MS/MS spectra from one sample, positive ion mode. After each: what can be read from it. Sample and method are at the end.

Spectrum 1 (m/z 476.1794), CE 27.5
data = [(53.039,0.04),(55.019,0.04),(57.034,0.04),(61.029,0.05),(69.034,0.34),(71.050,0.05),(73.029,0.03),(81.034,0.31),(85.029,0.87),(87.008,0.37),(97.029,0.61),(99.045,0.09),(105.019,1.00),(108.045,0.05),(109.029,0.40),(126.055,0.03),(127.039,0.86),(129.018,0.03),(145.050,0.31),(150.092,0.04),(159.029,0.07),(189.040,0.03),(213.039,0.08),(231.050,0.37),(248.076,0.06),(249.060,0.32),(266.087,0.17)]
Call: Low-mass fragments fit 159.029 C6H7O5+, 145.050 C6H9O4+, 127.039 C6H7O3+, 109.029 C6H5O2+, 105.019 C3H5O4+, 99.045 C5H7O2+, 97.029 C5H5O2+, 85.029 C4H5O2+. Ranked ion formulas (unconfirmed): C24H27N3NaO6+ 0.10.

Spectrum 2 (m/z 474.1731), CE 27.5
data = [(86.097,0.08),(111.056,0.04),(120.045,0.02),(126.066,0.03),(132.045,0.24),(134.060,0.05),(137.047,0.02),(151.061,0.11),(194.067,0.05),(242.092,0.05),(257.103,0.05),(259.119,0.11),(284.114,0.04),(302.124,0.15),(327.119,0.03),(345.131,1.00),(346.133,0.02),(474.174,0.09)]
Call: [M+H]+ of C20H23N7O7, probably Folinic acid, Nc1nc(=O)c2c([nH]1)NCC(CNc1ccc(C(=O)NC(CCC(=O)O)C(=O)O)cc1)N2C=O.
Structure candidates for C20H23N7O7 [M+H]+, most likely first: 0.71 Folinic acid, Nc1nc(=O)c2c([nH]1)NCC(CNc1ccc(C(=O)NC(CCC(=O)O)C(=O)O)cc1)N2C=O; 0.29 none of these
Peak formulas, by exact mass: 474.174: C20H24N7O7+ precursor; 345.131: C15H17N6O4+; 259.119: C13H15N4O2+; 242.092: C13H12N3O2+; 194.067: C7H8N5O2+ (*C1CNc2[nH]c(N)nc(=O)c2N1C=O); 151.061: C6H7N4O+; 134.060: C8H8NO+; 132.045: C8H6NO+; 86.097: C5H12N+

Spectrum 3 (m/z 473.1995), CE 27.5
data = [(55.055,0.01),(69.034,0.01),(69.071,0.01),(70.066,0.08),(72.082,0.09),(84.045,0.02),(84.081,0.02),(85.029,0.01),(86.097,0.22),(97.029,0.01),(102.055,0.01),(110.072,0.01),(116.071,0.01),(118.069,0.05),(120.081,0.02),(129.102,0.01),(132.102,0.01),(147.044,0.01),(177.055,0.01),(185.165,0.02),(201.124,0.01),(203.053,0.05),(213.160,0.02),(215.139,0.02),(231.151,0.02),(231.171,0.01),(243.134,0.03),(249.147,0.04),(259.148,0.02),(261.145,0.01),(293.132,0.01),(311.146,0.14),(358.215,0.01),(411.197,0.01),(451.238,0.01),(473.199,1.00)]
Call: Precursor loses C6H10O5 to 311.146. Low-mass fragments fit 120.081 C8H10N+, 84.081 C5H10N+, 84.045 C4H6NO+.

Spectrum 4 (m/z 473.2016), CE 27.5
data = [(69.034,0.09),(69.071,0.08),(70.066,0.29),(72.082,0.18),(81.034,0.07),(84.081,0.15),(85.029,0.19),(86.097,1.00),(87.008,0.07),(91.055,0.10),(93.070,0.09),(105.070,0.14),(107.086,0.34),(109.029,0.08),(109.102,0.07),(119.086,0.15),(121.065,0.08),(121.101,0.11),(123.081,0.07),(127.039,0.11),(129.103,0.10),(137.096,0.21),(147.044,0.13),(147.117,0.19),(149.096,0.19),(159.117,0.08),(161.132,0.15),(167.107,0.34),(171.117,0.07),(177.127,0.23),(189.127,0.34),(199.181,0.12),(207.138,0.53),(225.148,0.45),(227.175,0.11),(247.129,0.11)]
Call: Precursor loses C12H20O10 to 149.096. Low-mass fragments fit 171.117 C13H15+, 161.132 C12H17+, 159.117 C12H15+, 149.096 C10H13O+, 147.117 C11H15+, 137.096 C9H13O+, 129.103 C6H13N2O+, 127.039 C6H7O3+, 123.081 C8H11O+, 121.101 C9H13+, 121.065 C8H9O+, 119.086 C9H11+, 109.102 C8H13+, 109.029 C6H5O2+, 107.086 C8H11+, 105.070 C8H9+, 93.070 C7H9+, 86.097 C5H12N+, 85.029 C4H5O2+.

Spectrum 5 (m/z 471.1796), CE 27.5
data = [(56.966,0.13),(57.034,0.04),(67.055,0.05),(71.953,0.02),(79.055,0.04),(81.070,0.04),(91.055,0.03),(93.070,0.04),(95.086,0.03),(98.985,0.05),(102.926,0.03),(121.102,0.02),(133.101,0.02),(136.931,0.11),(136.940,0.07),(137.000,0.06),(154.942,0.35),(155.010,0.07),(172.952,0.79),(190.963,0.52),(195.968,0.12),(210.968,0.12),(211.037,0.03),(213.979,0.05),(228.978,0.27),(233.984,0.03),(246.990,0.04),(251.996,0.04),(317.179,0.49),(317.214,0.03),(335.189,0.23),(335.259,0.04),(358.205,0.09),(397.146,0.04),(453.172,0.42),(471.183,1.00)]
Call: Reads as iron adduct ion (FeC17H39N2O7S+).

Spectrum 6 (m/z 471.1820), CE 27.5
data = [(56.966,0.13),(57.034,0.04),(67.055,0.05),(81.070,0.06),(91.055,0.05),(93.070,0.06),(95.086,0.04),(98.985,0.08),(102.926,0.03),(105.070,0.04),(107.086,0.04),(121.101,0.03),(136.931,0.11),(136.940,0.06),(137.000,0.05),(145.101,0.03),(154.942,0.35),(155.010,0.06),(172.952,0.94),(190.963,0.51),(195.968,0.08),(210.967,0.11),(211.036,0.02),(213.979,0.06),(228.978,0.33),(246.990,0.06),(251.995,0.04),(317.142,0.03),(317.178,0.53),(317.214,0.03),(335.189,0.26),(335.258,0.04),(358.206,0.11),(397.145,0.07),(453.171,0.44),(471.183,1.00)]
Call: Reads as iron adduct ion (FeC17H39N2O7S+).

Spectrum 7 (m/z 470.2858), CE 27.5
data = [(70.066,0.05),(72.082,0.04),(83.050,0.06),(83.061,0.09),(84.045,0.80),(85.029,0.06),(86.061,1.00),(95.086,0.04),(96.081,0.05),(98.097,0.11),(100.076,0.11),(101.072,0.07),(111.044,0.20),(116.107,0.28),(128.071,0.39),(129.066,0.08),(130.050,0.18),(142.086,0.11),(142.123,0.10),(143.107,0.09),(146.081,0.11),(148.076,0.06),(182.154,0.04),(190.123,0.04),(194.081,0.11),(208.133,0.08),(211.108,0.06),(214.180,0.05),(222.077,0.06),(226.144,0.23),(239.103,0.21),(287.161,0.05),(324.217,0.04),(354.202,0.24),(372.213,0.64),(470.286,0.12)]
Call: Tentative composition C23H40N3O7+.
Peak formulas, by exact mass: 470.286: C23H40N3O7+ precursor; 372.213: C17H30N3O6+ (C6H10O lost); 354.202: C17H28N3O5+; 324.217: C18H30NO4+; 287.161: C13H23N2O5+; 239.103: C11H15N2O4+; 226.144: C12H20NO3+; 222.077: C11H12NO4+; 214.180: C12H24NO2+; 211.108: C10H15N2O3+; 208.133: C12H18NO2+; 194.081: C10H12NO3+; 190.123: C12H16NO+; 148.076: C9H10NO+; 146.081: C6H12NO3+; 143.107: C8H15O2+; 142.123: C8H16NO+; 142.086: C7H12NO2+; 130.050: C5H8NO3+; 129.066: C5H9N2O2+; 128.071: C6H10NO2+; 116.107: C6H14NO+; 111.044: C6H7O2+; 101.072: C4H9N2O+; 100.076: C5H10NO+; 98.097: C6H12N+; 96.081: C6H10N+; 86.061: C4H8NO+; 85.029: C4H5O2+; 84.045: C4H6NO+; 83.061: C4H7N2+; 83.050: C5H7O+; 70.066: C4H8N+

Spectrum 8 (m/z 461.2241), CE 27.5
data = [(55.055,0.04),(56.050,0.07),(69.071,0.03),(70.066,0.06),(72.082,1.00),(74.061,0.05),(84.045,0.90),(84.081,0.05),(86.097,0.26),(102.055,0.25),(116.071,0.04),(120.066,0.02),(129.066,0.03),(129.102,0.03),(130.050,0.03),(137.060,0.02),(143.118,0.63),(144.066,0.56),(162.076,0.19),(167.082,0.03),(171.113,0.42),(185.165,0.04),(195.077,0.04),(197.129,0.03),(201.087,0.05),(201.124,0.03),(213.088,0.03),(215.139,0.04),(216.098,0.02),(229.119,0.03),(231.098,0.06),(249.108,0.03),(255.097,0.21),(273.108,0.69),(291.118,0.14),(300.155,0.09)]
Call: Tentative composition C19H33N4O9+.
Structure candidates for C19H32N4O9 [M+H]+, most likely first: 0.12 CC(=O)NC(C)C(=O)NC(C(=O)NC(C(=O)NC(CCC(=O)O)C(=O)O)C(C)C)C(C)O; 0.06 COC(=O)C(CCC(=O)O)NC(=O)C(CCC(=O)O)NC(=O)C(CC(C)C)NC(=O)CN (in silico); 0.82 none of these
Peak formulas, by exact mass: 300.155: C13H22N3O5+; 291.118: C11H19N2O7+; 273.108: C11H17N2O6+; 255.097: C11H15N2O5+; 231.098: C9H15N2O5+; 215.139: C10H19N2O3+; 201.087: C8H13N2O4+; 185.165: C10H21N2O+; 171.113: C8H15N2O2+; 162.076: C6H12NO4+; 144.066: C6H10NO3+; 143.118: C7H15N2O+; 102.055: C4H8NO2+; 86.097: C5H12N+; 84.081: C5H10N+; 84.045: C4H6NO+; 74.061: C3H8NO+; 72.082: C4H10N+; 70.066: C4H8N+; 56.050: C3H6N+; 55.055: C4H7+

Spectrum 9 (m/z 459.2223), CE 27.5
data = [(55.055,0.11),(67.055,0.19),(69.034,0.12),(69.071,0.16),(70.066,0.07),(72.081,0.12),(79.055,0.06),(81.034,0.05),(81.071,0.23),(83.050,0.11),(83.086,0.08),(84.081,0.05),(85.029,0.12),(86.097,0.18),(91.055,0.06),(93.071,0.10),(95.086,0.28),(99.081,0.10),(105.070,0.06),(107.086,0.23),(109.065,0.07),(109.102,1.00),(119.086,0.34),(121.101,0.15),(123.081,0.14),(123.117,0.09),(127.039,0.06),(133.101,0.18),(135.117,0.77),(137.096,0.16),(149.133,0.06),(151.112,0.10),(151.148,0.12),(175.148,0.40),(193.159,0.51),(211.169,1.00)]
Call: Precursor loses C12H20O10 to 135.117. Low-mass fragments fit 151.148 C11H19+, 151.112 C10H15O+, 149.133 C11H17+, 137.096 C9H13O+, 135.117 C10H15+, 133.101 C10H13+, 127.039 C6H7O3+, 123.117 C9H15+, 123.081 C8H11O+, 121.101 C9H13+, 119.086 C9H11+, 109.102 C8H13+, 109.065 C7H9O+, 107.086 C8H11+, 105.070 C8H9+, 99.081 C6H11O+, 95.086 C7H11+, 91.055 C7H7+, 85.029 C4H5O2+, 83.086 C6H11+, 83.050 C5H7O+, 79.055 C6H7+.

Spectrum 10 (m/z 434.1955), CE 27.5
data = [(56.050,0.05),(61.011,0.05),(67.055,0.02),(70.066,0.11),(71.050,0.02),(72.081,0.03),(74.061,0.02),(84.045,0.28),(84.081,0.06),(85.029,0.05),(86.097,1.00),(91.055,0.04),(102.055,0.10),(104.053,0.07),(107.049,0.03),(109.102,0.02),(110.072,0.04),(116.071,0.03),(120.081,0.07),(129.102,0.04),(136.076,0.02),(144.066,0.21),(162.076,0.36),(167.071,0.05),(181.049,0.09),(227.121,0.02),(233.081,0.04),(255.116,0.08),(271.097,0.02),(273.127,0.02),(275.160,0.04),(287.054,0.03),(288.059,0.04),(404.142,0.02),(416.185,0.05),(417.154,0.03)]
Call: Tentative composition C18H32N3O7S+.
Peak formulas, by exact mass: 416.185: C18H30N3O6S+ (H2O lost); 275.160: C12H23N2O5+; 255.116: C12H19N2O2S+; 233.081: C13H13O4+; 181.049: C9H9O4+; 167.071: C9H11O3+; 162.076: C6H12NO4+; 144.066: C6H10NO3+; 129.102: C6H13N2O+; 120.081: C8H10N+; 104.053: C4H10NS+; 102.055: C4H8NO2+; 86.097: C5H12N+; 85.029: C4H5O2+; 84.081: C5H10N+; 84.045: C4H6NO+; 70.066: C4H8N+; 61.011: C2H5S+; 56.050: C3H6N+

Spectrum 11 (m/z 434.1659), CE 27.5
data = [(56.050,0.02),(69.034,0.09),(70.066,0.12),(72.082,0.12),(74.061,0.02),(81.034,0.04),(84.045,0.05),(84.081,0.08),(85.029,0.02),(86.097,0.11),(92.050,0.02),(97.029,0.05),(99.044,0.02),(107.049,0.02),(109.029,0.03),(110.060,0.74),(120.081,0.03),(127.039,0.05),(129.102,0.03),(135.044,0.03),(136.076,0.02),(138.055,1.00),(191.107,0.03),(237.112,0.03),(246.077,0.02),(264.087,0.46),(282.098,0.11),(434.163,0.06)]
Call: Tentative composition C18H28NO11+.
Peak formulas, by exact mass: 434.163: C18H28NO11+ precursor; 282.098: C13H16NO6+; 138.055: C7H8NO2+; 127.039: C6H7O3+; 110.060: C6H8NO+; 97.029: C5H5O2+; 86.097: C5H12N+; 84.081: C5H10N+; 84.045: C4H6NO+; 81.034: C5H5O+; 72.082: C4H10N+; 70.066: C4H8N+; 69.034: C4H5O+

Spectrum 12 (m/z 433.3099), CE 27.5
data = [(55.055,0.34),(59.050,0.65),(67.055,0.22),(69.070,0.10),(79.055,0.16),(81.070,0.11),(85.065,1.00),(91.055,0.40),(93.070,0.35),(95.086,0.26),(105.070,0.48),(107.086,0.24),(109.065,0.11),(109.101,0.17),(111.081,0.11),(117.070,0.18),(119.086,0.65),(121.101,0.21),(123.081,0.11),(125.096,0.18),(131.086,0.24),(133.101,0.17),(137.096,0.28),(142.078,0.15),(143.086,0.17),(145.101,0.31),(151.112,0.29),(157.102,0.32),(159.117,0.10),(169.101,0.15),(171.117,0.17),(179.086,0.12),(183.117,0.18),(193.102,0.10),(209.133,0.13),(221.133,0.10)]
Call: Tentative composition C30H41O2+. Likely class: Prenol lipids.
Structure candidates for C30H42O3 [M+H-H2O]+, most likely first: 0.06 CC(C=CC=C(C)C=CC1=C(C)CC(O)CC1(C)C)=CC=CC=C(C)C=CC(=O)C(C)(C)O; 0.05 CC(C=CC=C(C)C=CC12OC1(C)CC(O)CC2(C)C)=CC=CC=C(C)C=CC=C(C)CO (in silico); 0.89 none of these
Peak formulas, by exact mass: 221.133: C17H17+; 209.133: C16H17+; 193.102: C15H13+; 183.117: C14H15+; 179.086: C14H11+; 171.117: C13H15+; 169.101: C13H13+; 159.117: C12H15+; 157.102: C12H13+; 151.112: C10H15O+; 145.101: C11H13+; 143.086: C11H11+; 142.078: C11H10+•; 137.096: C9H13O+; 133.101: C10H13+; 131.086: C10H11+; 125.096: C8H13O+; 123.081: C8H11O+; 121.101: C9H13+; 119.086: C9H11+; 117.070: C9H9+; 111.081: C7H11O+; 109.101: C8H13+; 109.065: C7H9O+; 107.086: C8H11+; 105.070: C8H9+; 95.086: C7H11+; 93.070: C7H9+; 91.055: C7H7+; 85.065: C5H9O+; 81.070: C6H9+; 79.055: C6H7+; 69.070: C5H9+; 67.055: C5H7+; 59.050: C3H7O+; 55.055: C4H7+

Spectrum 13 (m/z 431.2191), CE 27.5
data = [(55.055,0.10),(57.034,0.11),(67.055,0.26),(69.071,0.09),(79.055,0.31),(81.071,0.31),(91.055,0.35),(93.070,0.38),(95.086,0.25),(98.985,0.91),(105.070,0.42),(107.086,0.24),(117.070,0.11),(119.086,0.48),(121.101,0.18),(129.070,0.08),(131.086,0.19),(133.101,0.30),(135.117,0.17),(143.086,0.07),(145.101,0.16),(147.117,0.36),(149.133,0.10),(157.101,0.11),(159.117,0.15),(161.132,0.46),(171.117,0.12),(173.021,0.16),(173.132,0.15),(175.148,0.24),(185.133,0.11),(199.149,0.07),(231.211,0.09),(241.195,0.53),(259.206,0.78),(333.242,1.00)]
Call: Likely the lipid LPA 18:4 (C21H35O7P, [M+H]+).
Peak formulas, by exact mass: 333.242: C21H33O3+ (H3PO4 lost); 259.206: C18H27O+; 241.195: C18H25+; 231.211: C17H27+; 199.149: C15H19+; 185.133: C14H17+; 175.148: C13H19+; 173.132: C13H17+; 173.021: C3H10O6P+; 171.117: C13H15+; 161.132: C12H17+; 159.117: C12H15+; 157.101: C12H13+; 149.133: C11H17+; 147.117: C11H15+; 145.101: C11H13+; 143.086: C11H11+; 135.117: C10H15+; 133.101: C10H13+; 131.086: C10H11+; 129.070: C10H9+; 121.101: C9H13+; 119.086: C9H11+; 117.070: C9H9+; 107.086: C8H11+; 105.070: C8H9+; 98.985: H4O4P+; 95.086: C7H11+; 93.070: C7H9+; 91.055: C7H7+; 81.071: C6H9+; 79.055: C6H7+; 69.071: C5H9+; 67.055: C5H7+; 57.034: C3H5O+; 55.055: C4H7+

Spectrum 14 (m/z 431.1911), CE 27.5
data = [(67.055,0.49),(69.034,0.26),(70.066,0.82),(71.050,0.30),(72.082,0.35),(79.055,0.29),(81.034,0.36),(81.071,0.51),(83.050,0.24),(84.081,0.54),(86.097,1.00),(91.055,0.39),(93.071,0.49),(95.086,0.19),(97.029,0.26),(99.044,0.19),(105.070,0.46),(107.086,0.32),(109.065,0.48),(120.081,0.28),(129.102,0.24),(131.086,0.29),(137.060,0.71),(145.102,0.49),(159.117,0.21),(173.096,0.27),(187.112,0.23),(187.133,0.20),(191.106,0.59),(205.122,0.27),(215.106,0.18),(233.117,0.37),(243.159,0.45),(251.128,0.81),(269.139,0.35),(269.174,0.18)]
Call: Precursor loses C6H10O5 to 269.139, C6H12O6 to 251.128, C12H20O10 to 107.086. Low-mass fragments fit 173.096 C12H13O+, 159.117 C12H15+, 145.102 C11H13+, 131.086 C10H11+, 129.102 C6H13N2O+, 120.081 C8H10N+, 109.065 C7H9O+, 107.086 C8H11+, 105.070 C8H9+, 99.044 C5H7O2+, 97.029 C5H5O2+, 95.086 C7H11+, 91.055 C7H7+, 86.097 C5H12N+, 84.081 C5H10N+.

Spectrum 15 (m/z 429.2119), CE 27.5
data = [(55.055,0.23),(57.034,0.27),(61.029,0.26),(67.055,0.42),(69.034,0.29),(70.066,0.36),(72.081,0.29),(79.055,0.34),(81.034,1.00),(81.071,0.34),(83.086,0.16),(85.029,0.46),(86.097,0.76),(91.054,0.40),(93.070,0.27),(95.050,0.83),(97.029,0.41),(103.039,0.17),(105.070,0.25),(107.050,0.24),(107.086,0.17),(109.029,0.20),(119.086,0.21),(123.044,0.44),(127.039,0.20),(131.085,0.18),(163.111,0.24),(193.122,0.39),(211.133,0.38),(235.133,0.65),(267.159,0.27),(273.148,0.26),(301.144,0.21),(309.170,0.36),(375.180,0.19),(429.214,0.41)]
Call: Precursor loses C6H10O5 to 267.159. Low-mass fragments fit 131.085 C10H11+, 127.039 C6H7O3+, 123.044 C7H7O2+, 119.086 C9H11+, 109.029 C6H5O2+, 107.086 C8H11+, 107.050 C7H7O+, 105.070 C8H9+, 103.039 C4H7O3+, 97.029 C5H5O2+, 95.050 C6H7O+, 93.070 C7H9+, 91.054 C7H7+, 86.097 C5H12N+.

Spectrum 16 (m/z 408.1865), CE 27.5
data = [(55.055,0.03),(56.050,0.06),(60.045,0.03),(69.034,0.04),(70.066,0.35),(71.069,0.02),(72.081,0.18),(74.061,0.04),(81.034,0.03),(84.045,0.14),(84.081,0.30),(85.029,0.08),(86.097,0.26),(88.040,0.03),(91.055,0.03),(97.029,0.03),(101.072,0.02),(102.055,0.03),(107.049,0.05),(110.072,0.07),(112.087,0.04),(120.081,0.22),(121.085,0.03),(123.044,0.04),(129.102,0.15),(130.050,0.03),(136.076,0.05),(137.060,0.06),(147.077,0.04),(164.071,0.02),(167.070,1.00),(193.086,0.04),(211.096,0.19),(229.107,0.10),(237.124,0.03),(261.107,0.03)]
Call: Tentative composition C17H30NO10+.
Peak formulas, by exact mass: 229.107: C11H17O5+; 211.096: C11H15O4+; 167.070: C9H11O3+; 137.060: C8H9O2+; 123.044: C7H7O2+; 107.049: C7H7O+; 85.029: C4H5O2+

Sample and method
Species named by the depositors: Portulaca oleracea
Mass spectrometer: Q Exactive
Project: Reference metabolome of Portulaca oleracea, several tissues, redundant spectra removed
